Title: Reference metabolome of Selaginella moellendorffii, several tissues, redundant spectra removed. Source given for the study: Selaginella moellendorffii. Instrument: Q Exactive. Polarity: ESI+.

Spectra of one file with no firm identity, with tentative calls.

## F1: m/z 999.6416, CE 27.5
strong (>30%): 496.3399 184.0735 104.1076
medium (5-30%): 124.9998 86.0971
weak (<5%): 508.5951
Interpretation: Small ions: 104.1076 C5H14NO+, 86.0971 C5H12N+. Possible markers: 104.1076 (choline).

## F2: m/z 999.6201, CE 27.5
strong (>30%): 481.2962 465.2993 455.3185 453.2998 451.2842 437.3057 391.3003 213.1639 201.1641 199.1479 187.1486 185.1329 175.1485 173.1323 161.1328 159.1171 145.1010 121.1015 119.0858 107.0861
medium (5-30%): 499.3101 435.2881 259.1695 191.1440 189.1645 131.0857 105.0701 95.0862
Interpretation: Small ions: 173.1323 C13H17+, 161.1328 C12H17+, 159.1171 C12H15+, 145.1010 C11H13+, 131.0857 C10H11+, 121.1015 C9H13+, 119.0858 C9H11+, 107.0861 C8H11+, 105.0701 C8H9+, 95.0862 C7H11+.

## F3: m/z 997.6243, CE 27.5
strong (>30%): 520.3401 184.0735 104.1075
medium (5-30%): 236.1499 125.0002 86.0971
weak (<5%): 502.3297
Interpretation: Small ions: 104.1075 C5H14NO+, 86.0971 C5H12N+. Possible markers: 104.1075 (choline).

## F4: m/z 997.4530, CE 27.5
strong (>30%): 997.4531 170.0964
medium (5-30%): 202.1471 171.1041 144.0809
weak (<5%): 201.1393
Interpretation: Small ions: 170.0964 C12H12N+, 144.0809 C10H10N+.

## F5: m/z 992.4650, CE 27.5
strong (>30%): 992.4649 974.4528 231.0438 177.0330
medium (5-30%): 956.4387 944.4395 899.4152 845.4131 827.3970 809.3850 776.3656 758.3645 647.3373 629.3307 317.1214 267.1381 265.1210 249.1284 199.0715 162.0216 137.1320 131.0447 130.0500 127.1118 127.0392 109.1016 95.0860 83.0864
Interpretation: Small ions: 130.0500 C5H8NO3+, 127.1118 C8H15O+, 127.0392 C6H7O3+, 109.1016 C8H13+, 95.0860 C7H11+.

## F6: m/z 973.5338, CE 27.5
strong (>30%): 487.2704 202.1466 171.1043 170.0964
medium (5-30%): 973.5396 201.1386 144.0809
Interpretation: Possibly a dimer of the ion at 487.2704. Small ions: 170.0964 C12H12N+, 144.0809 C10H10N+.

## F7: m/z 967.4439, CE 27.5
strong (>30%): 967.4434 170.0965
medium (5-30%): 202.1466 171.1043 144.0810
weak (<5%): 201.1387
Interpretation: Small ions: 170.0965 C12H12N+, 144.0810 C10H10N+.

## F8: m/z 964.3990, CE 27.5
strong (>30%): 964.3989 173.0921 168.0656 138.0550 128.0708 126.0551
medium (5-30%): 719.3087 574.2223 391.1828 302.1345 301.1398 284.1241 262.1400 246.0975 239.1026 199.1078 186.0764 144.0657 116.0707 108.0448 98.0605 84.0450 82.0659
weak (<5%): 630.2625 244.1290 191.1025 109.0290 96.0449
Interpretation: Small ions: 173.0921 C7H13N2O3+, 168.0656 C8H10NO3+, 144.0657 C6H10NO3+, 138.0550 C7H8NO2+, 128.0708 C6H10NO2+, 126.0551 C6H8NO2+, 116.0707 C5H10NO2+, 108.0448 C6H6NO+, 98.0605 C5H8NO+, 84.0450 C4H6NO+, 82.0659 C5H8N+.

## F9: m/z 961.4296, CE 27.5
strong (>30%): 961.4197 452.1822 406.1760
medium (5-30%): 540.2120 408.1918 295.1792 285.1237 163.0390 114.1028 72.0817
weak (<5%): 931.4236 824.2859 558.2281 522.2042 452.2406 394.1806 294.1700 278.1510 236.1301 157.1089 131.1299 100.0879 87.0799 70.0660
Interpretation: Small ions: 157.1089 C6H13N4O+, 131.1299 C5H15N4+, 114.1028 C5H12N3+.

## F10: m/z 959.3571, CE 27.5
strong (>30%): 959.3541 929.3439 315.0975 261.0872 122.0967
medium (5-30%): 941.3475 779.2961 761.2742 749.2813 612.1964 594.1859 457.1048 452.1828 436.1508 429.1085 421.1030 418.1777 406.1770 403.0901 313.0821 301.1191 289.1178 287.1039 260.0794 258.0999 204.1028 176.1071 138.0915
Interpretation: Neutral losses: H2O to 941.3475, C6H12O6 to 779.2961. Small ions: 138.0915 C8H12NO+, 122.0967 C8H12N+.

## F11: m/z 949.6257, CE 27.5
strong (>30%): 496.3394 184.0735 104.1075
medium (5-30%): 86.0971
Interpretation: Small ions: 104.1075 C5H14NO+, 86.0971 C5H12N+. Possible markers: 104.1075 (choline).

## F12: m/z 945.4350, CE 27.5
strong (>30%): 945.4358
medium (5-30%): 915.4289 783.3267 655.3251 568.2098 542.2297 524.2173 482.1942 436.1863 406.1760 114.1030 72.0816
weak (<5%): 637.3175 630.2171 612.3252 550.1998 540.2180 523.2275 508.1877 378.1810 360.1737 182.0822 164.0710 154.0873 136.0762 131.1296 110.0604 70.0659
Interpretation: Small ions: 136.0762 C8H10NO+, 131.1296 C5H15N4+, 114.1030 C5H12N3+, 110.0604 C6H8NO+. Possible markers: 136.0762 (tyrosine immonium).

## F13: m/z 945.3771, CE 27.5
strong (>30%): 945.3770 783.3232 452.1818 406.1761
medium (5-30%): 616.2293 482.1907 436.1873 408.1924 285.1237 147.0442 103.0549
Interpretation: Neutral losses: C6H10O5 to 783.3232. Small ions: 103.0549 C8H7+.

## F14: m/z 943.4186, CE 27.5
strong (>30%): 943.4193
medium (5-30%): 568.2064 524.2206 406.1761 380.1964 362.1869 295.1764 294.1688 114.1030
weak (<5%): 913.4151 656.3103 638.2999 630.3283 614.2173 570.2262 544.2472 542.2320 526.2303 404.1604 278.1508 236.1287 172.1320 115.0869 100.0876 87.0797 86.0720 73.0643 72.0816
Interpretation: Small ions: 115.0869 C5H11N2O+, 114.1030 C5H12N3+, 100.0876 C4H10N3+.

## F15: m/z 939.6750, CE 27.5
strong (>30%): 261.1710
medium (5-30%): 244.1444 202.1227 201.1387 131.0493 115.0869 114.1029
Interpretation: Small ions: 115.0869 C5H11N2O+, 114.1029 C5H12N3+.

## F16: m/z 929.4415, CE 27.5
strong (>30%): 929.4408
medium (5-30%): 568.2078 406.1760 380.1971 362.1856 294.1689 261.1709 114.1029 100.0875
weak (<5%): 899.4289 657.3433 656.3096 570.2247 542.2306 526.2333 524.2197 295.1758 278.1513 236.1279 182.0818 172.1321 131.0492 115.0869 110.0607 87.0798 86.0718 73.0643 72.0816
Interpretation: Small ions: 115.0869 C5H11N2O+, 114.1029 C5H12N3+, 110.0607 C6H8NO+, 100.0875 C4H10N3+, 86.0718 C3H8N3+.

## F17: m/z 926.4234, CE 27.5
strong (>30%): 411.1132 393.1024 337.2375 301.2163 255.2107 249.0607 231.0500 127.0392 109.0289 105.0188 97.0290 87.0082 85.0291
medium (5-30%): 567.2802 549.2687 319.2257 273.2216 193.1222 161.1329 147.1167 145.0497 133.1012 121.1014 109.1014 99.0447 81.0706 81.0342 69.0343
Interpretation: Small ions: 161.1329 C12H17+, 147.1167 C11H15+, 145.0497 C6H9O4+, 133.1012 C10H13+, 127.0392 C6H7O3+, 121.1014 C9H13+, 109.1014 C8H13+, 109.0289 C6H5O2+, 105.0188 C3H5O4+, 99.0447 C5H7O2+, 97.0290 C5H5O2+, 87.0082 C3H3O3+, 85.0291 C4H5O2+, 81.0706 C6H9+, 81.0342 C5H5O+.

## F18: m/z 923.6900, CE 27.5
strong (>30%): 923.6901 [C48H91N8O9+ precursor] 114.0917 [C6H12NO+]
medium (5-30%): 453.3446 341.2442 [C18H33N2O4+] 340.2607 [C18H34N3O3+] 322.2493 [C18H32N3O2+] 245.1871 [C12H25N2O3+] 228.1593 [C12H22NO3+] 227.1757 [C12H23N2O2+] 226.1909 [C12H24N3O+] 209.1652 [C12H21N2O+] 113.1077 [C6H13N2+] 96.0813 [C6H10N+] 70.0660 [C4H8N+]
weak (<5%): 566.4301 471.3556 435.3372 [C29H43N2O+] 358.2703 [C18H36N3O4+] 339.2759 [C18H35N4O2+]
Interpretation: Likely formula C48H90N8O9 ([M+H]+, ion C48H91N8O9+).
Possible structures for C48H90N8O9 [M+H]+ (probability): NCCCCCC(=O)NCCCCCC(=O)NCCCCCC(=O)NCCCCCC(=O)NCCCCCC(=O)NCCCCCC(=O)NCCCCCC(=O)NCCCCCC(=O)O (in silico) (22%) | none of these (78%)

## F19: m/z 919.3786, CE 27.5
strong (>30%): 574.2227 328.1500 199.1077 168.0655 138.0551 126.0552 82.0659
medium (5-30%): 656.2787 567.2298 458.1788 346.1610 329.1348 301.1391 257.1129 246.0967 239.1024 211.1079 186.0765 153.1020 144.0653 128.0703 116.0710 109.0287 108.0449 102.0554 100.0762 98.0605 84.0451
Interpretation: Small ions: 168.0655 C8H10NO3+, 144.0653 C6H10NO3+, 138.0551 C7H8NO2+, 126.0552 C6H8NO2+, 116.0710 C5H10NO2+, 109.0287 C6H5O2+, 108.0449 C6H6NO+, 102.0554 C4H8NO2+, 100.0762 C5H10NO+, 98.0605 C5H8NO+, 84.0451 C4H6NO+. Possible markers: 84.0451 (glutamate or glutamine fragment).
